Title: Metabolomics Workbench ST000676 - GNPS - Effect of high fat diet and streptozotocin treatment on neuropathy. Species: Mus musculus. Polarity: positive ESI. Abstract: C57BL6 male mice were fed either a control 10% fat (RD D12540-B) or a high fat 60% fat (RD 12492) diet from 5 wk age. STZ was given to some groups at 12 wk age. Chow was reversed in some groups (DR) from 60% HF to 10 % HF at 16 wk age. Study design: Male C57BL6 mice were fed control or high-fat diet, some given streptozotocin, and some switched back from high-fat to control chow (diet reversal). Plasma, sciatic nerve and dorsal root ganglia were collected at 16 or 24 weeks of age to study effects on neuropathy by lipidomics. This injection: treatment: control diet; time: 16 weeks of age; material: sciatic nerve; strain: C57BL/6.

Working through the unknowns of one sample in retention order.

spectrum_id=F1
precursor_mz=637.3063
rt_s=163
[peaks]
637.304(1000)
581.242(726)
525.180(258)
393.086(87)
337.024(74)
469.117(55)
Ion formula probably C33H51O8P2+. Another ion of the same compound would help confirm this.
Peak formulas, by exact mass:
- 393.086 C15H23O8P2+
- 469.117 C21H27O8P2+
- 525.180 C25H35O8P2+
- 581.242 C29H43O8P2+ (loss of C4H8)
- 637.304 C33H51O8P2+ precursor

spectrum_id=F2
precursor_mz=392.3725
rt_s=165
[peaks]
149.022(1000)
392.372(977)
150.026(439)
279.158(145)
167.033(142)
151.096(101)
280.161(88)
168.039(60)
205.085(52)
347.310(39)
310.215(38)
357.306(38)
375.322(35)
Ion formula probably C22H50NO4+. The call may need more than this one scan.

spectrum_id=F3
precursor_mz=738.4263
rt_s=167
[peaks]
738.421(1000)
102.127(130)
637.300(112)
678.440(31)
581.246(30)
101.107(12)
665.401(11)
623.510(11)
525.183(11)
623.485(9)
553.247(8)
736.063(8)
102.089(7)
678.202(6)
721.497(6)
By mass alone: 102.127 C6H16N+, 101.107 C5H13N2+.

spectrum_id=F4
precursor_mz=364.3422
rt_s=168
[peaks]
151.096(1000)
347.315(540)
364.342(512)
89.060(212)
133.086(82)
Likely 2-[2-(2-tetradecoxyethoxy)ethoxy]ethanol, CCCCCCCCCCCCCCOCCOCCOCCO or a close isomer (C20H42O4, [M+NH4]+). Likely class: Organooxygen compounds.
Structure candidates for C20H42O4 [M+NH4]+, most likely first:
- 2-[2-(2-tetradecoxyethoxy)ethoxy]ethanol, CCCCCCCCCCCCCCOCCOCCOCCO, p=0.72
- none of these, p=0.28
Peak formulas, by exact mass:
- 151.096 C6H15O4+
- 347.315 C20H43O4+ (loss of NH3)
- 364.342 C20H46NO4+ precursor

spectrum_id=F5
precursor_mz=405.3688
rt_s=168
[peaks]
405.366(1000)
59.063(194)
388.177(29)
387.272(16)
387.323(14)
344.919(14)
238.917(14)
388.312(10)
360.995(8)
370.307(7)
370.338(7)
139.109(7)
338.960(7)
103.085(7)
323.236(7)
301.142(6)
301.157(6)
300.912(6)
The ion is C22H49N2O4+. Another ion of the same compound would help confirm this.

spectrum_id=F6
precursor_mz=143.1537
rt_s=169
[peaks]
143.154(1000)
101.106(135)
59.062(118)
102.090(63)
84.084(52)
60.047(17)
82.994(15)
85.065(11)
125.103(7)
Losses from the precursor: C3H6 to 101.106. By mass alone: 101.106 C5H13N2+.

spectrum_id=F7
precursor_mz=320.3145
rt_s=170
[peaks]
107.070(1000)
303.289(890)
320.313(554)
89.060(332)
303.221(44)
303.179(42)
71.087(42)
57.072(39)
[M+NH4]+ of C18H38O3; a weak lead is 2-(2-tetradecoxyethoxy)ethanol, CCCCCCCCCCCCCCOCCOCCO or something close to it.
Structure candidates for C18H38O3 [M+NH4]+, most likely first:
- 2-(2-tetradecoxyethoxy)ethanol, CCCCCCCCCCCCCCOCCOCCO, p=0.62
- none of these, p=0.38
Peak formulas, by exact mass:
- 71.087 C5H11+
- 107.070 C4H11O3+
- 303.289 C18H39O3+ (loss of NH3)
- 320.313 C18H42NO3+ precursor

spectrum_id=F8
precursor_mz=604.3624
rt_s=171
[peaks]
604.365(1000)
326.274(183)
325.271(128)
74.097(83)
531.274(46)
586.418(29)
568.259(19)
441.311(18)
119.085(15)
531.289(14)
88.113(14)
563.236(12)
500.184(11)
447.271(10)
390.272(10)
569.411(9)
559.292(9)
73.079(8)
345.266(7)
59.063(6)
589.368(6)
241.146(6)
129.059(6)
By mass alone: 119.085 C9H11+, 88.113 C5H14N+, 74.097 C4H12N+.

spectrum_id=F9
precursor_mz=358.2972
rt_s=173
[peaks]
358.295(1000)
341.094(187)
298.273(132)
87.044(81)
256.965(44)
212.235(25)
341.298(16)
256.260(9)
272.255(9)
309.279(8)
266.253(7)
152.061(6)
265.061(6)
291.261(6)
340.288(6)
The ion is C20H40NO4+.
Peak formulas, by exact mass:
- 87.044 C4H7O2+
- 212.235 C14H30N+
- 298.273 C18H36NO2+ (loss of C2H4O2)
- 358.295 C20H40NO4+ precursor

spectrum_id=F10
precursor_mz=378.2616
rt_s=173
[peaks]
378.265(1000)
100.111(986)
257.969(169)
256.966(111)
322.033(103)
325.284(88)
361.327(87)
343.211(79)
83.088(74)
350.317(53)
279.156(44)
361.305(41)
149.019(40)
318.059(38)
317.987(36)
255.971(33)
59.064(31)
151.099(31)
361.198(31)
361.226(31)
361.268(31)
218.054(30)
Likely formula C22H35NO4 ([M+H]+, ion C22H36NO4+). Likely class: Benzene and substituted derivatives. This scan alone may not settle the call.
Structure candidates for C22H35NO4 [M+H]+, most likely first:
- CCCCCCCCOC(=O)c1ccccc1C(=O)OCCN(CC)CC, p=0.13
- none of these, p=0.87
Peak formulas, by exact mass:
- 100.111 C6H14N+
- 279.156 C16H23O4+ (loss of C6H13N)
- 378.265 C22H36NO4+ precursor

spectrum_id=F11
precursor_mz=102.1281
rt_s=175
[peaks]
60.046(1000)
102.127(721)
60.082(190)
Ion formula probably C6H16N+.

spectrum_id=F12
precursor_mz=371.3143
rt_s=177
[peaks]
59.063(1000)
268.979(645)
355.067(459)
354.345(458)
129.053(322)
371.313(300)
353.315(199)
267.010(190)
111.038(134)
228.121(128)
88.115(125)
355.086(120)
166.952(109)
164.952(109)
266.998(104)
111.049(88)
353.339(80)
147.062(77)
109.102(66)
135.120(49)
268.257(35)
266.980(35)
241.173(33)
The ion is C22H43O4+. This scan alone may not settle the call.

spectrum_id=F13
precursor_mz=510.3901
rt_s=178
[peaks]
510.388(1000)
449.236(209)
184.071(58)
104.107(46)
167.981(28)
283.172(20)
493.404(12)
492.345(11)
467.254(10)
The ion is C26H57NO6P+.

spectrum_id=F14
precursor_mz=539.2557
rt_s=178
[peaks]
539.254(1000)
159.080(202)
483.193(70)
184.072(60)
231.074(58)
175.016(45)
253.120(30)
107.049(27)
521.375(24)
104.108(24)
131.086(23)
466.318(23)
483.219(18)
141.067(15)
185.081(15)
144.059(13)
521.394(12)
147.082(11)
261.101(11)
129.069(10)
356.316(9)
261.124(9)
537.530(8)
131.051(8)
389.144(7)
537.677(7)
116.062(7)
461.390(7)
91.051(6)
Losses from the precursor: C4H8 to 483.193. By mass alone: 131.086 C10H11+.

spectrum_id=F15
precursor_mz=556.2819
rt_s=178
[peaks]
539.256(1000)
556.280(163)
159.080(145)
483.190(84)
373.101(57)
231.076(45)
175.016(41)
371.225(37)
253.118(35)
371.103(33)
Ranked ion formulas (unconfirmed): C30H42N3O5S+ 0.29; C33H38N3O5+ 0.13. Losses from the precursor: NH3 to 539.256.

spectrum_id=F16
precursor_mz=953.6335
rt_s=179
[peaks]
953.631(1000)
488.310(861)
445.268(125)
Likely the lipid LPE O-18:1 (C23H48NO6P, [2M+Na]+). Another ion of the same compound would help confirm this.
